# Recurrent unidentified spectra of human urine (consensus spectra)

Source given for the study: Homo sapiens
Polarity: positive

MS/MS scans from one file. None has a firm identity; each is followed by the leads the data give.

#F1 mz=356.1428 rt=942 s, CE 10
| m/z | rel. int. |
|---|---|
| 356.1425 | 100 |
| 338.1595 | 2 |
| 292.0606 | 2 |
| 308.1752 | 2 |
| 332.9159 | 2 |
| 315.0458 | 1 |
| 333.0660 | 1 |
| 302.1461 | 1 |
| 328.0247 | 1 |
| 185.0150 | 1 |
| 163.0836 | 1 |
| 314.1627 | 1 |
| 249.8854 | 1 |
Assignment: Ion formula C19H22N3O2S+; adduct and structure open. A better scan would help confirm this.

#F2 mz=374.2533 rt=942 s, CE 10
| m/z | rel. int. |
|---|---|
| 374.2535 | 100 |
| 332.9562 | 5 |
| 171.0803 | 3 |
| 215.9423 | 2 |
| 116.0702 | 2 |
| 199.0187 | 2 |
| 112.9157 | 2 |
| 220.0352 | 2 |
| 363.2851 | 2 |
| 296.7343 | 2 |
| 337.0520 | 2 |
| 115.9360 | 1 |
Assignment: Ion formula probably C19H36NO6+. A better scan would help confirm this.

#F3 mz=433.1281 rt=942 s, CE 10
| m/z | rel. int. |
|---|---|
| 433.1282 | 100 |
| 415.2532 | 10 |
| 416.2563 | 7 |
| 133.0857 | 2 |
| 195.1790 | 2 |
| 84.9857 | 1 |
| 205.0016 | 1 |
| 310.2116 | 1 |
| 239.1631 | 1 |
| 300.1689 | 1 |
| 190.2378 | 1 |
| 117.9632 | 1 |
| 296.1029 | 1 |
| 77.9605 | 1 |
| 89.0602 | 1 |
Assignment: By mass alone: 133.0857 C6H13O3+, 89.0602 C4H9O2+.

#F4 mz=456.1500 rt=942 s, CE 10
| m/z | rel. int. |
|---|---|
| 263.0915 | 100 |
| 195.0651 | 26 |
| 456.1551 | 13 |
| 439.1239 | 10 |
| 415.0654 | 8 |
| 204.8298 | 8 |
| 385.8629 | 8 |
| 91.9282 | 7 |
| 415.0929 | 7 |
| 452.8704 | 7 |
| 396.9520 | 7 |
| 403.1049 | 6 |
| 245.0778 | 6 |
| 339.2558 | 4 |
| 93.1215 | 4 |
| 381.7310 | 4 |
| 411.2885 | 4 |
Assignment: Likely formula C20H22O11 ([M+NH4]+, ion C20H26NO11+). A better scan would help confirm this.
Assigned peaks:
  456.1551 C20H26NO11+ (precursor)
  439.1239 C20H23O11+ (loss of NH3)
  263.0915 C14H15O5+ (loss of C6H11NO6)
  195.0651 C10H11O4+

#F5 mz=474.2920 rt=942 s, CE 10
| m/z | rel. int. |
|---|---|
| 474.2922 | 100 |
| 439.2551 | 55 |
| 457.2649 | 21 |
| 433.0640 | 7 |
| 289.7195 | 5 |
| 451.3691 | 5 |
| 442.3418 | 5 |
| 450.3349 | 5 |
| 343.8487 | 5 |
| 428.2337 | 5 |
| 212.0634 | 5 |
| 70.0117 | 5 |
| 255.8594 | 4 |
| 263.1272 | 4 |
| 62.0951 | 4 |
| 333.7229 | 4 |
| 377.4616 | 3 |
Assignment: Formula candidates: C20H44NO11+, score 0.17. Neutral losses: NH3 to 457.2649, H2O + NH3 to 439.2551.

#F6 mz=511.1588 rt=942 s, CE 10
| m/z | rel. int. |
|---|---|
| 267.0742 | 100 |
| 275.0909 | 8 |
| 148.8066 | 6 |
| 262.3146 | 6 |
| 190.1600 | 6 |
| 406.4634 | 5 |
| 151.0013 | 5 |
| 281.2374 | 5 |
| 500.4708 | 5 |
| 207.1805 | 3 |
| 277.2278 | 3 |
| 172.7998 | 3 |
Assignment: Likely formula C13H12N2O3 ([2M+Na]+, ion C26H24N4NaO6+). This ion alone may not settle the call.
Assigned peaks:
  267.0742 C13H12N2NaO3+

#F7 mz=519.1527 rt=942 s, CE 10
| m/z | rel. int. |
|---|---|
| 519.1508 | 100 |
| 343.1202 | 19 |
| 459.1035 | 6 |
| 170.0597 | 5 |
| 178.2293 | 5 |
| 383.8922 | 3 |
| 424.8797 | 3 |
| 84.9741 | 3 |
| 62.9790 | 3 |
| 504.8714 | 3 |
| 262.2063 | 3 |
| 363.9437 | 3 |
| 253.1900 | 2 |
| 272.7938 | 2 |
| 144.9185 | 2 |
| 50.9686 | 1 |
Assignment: Ion formula C25H28ClN2O8+; adduct and structure open. A better scan would help confirm this.

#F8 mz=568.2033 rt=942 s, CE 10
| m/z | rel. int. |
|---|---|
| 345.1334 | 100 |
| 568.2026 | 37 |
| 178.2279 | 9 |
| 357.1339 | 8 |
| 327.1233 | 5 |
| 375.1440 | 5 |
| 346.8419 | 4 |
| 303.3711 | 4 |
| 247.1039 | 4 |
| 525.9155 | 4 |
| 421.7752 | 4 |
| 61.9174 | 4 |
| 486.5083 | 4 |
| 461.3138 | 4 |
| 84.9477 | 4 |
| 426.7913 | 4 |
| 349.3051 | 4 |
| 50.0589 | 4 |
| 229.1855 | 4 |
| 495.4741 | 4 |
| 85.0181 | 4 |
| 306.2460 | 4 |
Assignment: Likely formula C26H30O13 ([M+NH4]+, ion C26H34NO13+). A better scan would help confirm this.
Assigned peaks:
  568.2026 C26H34NO13+ (precursor)
  375.1440 C20H23O7+ (loss of C6H11NO6)
  357.1339 C20H21O6+
  345.1334 C19H21O6+
  327.1233 C19H19O5+

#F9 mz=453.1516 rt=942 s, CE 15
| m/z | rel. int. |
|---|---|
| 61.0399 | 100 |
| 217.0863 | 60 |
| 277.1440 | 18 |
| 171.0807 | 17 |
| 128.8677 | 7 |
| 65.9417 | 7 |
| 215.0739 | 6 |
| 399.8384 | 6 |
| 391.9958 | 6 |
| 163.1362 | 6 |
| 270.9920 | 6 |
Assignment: Formula candidates: C20H25N2O10+, score 0.25; C21H29N2O5S2+, score 0.19.

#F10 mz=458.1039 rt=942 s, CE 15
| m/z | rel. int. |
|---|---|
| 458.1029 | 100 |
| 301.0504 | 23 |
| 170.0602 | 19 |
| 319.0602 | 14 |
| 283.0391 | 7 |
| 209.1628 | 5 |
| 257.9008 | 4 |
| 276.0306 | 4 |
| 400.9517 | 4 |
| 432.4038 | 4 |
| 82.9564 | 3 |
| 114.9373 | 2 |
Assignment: Formula candidates: C26H17FNO6+, score 0.10.

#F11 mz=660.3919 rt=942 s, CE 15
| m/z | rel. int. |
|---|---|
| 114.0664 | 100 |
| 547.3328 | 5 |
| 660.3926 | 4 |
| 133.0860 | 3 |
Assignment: Formula candidates: C28H58N3O14+, score 0.08. By mass alone: 114.0664 C4H8N3O+.

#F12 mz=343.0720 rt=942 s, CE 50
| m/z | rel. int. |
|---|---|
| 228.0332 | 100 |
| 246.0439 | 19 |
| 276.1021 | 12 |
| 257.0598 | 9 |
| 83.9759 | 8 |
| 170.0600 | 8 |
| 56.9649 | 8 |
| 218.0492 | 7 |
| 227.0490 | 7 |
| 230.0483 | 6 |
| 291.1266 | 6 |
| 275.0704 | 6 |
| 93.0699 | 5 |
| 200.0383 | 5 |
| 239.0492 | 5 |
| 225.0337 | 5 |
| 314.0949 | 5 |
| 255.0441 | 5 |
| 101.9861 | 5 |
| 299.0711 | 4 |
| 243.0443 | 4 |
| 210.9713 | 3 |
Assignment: Probably not a sample metabolite as such: calcium adduct ion, CaC14H15N4O4+.

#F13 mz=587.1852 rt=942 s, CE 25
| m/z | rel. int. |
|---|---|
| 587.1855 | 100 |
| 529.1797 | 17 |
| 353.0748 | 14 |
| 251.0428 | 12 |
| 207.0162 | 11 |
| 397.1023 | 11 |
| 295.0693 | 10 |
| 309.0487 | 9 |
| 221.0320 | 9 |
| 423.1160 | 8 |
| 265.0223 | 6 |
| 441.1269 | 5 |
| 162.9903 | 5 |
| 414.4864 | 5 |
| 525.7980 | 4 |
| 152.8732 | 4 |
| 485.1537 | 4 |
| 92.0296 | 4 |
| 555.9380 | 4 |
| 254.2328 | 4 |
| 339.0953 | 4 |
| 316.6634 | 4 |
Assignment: Formula candidates: C26H32N2NaO12+, score 0.22; C32H31N2O7S+, score 0.21. Neutral losses: C6H10O4 to 441.1269.

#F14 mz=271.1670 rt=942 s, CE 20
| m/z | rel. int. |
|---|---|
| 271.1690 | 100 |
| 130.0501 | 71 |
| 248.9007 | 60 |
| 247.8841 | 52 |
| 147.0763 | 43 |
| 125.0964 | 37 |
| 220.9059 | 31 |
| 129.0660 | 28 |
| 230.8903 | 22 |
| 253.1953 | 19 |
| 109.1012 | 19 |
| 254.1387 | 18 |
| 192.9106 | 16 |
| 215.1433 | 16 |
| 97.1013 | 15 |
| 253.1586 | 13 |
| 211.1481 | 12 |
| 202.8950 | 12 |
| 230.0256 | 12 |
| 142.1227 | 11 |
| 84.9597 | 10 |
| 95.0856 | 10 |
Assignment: By mass alone: 147.0763 C5H11N2O3+, 142.1227 C8H16NO+, 130.0501 C5H8NO3+, 129.0660 C5H9N2O2+, 125.0964 C8H13O+, 109.1012 C8H13+, 97.1013 C7H13+, 95.0856 C7H11+.

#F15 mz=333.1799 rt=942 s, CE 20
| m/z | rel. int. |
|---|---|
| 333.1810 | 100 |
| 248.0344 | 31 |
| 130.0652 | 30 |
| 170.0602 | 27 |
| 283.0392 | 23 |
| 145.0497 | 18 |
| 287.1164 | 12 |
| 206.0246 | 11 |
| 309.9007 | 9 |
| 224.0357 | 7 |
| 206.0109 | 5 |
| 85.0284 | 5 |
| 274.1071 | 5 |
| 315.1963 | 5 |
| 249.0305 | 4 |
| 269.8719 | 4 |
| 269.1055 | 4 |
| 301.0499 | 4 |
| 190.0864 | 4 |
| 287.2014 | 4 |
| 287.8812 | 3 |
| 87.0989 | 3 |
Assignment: Neutral losses: C3H9N to 274.1071. By mass alone: 145.0497 C6H9O4+, 130.0652 C9H8N+, 85.0284 C4H5O2+.

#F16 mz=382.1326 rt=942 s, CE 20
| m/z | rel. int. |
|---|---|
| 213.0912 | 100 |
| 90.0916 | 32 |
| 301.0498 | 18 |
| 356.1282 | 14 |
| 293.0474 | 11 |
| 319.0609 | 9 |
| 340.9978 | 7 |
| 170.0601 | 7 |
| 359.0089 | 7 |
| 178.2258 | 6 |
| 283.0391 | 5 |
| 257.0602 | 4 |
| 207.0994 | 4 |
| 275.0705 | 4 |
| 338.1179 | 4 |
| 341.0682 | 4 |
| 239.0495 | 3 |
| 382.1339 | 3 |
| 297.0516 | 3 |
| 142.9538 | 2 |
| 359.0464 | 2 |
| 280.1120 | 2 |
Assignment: Formula candidates: C21H21ClN3O2+, score 0.27. By mass alone: 90.0916 C4H12NO+.

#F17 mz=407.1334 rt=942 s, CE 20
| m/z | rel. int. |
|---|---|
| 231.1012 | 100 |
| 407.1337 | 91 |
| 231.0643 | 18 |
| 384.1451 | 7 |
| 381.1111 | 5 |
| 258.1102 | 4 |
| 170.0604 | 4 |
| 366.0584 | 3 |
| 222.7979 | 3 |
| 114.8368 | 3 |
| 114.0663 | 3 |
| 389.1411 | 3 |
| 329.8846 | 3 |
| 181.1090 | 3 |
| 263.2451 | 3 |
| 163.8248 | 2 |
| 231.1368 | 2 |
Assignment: Ion formula probably C20H23O9+. This ion alone may not settle the call.
Assigned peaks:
  407.1337 C20H23O9+ (precursor)
  231.1012 C14H15O3+ (loss of C6H8O6)

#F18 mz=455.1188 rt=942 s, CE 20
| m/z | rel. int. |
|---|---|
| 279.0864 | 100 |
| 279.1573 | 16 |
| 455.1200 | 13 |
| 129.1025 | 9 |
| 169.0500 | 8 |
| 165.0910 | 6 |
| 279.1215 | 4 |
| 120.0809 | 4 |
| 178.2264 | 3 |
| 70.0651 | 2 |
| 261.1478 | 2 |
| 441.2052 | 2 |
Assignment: Neutral losses: C6H8O6 to 279.0864. By mass alone: 169.0500 C8H9O4+, 129.1025 C6H13N2O+.

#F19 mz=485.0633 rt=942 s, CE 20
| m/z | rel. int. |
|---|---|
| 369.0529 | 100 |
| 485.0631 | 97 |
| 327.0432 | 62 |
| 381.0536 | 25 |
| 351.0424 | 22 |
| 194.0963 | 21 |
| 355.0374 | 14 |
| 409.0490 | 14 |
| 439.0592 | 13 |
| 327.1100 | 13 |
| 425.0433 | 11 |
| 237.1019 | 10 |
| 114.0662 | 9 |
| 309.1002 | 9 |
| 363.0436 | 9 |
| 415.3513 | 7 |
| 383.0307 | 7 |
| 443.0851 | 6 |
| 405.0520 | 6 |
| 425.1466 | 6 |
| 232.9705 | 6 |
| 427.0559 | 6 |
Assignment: Neutral losses: C2H4O2 to 425.0433. By mass alone: 114.0662 C4H8N3O+.

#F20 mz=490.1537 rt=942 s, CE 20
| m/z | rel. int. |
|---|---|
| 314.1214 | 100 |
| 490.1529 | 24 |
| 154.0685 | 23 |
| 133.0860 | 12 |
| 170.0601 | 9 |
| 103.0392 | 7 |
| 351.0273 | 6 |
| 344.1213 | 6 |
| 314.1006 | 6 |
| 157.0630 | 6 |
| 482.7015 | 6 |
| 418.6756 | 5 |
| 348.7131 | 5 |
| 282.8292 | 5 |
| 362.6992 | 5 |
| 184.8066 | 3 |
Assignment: Likely formula C24H27NO8S ([M+H]+, ion C24H28NO8S+). Likely class: Organooxygen compounds. A better scan would help confirm this.
Ranked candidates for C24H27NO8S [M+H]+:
  4-Hydroxy duloxetine glucuronide, CNCCC(Oc1ccc(OC2OC(C(=O)O)C(O)C(O)C2O)c2ccccc12)c1cccs1 (0.19)
  CNCCC(Oc1cccc2c(OC3OC(C(=O)O)C(O)C(O)C3O)cccc12)c1cccs1 (0.14)
  CNCCC(Oc1cccc2cc(OC3OC(C(=O)O)C(O)C(O)C3O)ccc12)c1cccs1 (0.08)
  none of these (0.59)
Assigned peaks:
  490.1529 C24H28NO8S+ (precursor)
  314.1214 C18H20NO2S+ (loss of C6H8O6)
  314.1006 C21H16NS+ (loss of C3H12O8)
  170.0601 C11H8NO+
  154.0685 C8H12NS+
  133.0860 C6H13O3+
  103.0392 C4H7O3+

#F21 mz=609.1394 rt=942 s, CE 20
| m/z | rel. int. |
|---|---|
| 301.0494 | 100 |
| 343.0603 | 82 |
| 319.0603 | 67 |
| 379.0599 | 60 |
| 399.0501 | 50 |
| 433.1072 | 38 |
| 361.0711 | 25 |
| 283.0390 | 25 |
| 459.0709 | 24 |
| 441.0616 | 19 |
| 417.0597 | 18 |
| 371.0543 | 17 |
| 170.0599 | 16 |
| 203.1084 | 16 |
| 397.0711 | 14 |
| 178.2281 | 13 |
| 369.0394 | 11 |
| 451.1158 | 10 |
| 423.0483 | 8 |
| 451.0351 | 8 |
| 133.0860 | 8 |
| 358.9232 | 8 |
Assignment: Neutral losses: C6H8O6 to 433.1072. By mass alone: 133.0860 C6H13O3+.

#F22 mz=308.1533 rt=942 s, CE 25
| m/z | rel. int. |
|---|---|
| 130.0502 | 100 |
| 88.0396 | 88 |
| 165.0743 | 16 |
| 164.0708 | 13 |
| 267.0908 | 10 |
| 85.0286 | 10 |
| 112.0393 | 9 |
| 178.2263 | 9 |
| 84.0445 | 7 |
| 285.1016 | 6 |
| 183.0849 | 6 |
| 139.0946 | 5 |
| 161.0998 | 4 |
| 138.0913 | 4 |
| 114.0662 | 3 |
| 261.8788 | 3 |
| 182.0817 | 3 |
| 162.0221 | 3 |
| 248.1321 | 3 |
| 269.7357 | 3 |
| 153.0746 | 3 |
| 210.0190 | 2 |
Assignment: Formula candidates: C13H26NO5S+, score 0.12. By mass alone: 130.0502 C5H8NO3+, 88.0396 C3H6NO2+, 85.0286 C4H5O2+, 84.0445 C4H6NO+.
